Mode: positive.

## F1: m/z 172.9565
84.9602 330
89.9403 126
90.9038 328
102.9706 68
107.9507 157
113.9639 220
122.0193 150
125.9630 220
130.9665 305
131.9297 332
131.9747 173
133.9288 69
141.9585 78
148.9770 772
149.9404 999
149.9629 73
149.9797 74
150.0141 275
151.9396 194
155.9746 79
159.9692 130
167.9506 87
Likely inorganic or metal-containing ion. tR 7.9 min.

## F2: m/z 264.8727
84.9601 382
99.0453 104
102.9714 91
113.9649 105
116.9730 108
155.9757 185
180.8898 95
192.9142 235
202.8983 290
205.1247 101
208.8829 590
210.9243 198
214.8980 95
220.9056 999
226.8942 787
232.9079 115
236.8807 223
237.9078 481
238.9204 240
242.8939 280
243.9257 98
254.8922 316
Likely inorganic or metal-containing ion. tR 7.9 min.

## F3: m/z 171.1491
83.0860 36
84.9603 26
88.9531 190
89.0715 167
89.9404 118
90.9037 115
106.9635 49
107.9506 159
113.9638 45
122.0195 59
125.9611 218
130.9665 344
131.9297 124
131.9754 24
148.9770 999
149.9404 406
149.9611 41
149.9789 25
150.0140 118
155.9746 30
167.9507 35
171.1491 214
Tentative composition C9H19N2O+. The call may need more than this one scan. Much of the strong signal is not assigned to this ion. tR 7.9 min.

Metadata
Listed for the study as a whole: Homo sapiens, environmental samples
Instrument: Orbitrap (Q-Exactive)
Preparation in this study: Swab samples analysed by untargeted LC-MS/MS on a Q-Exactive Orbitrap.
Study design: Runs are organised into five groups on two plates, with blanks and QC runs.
Sample: material: swab
Accession: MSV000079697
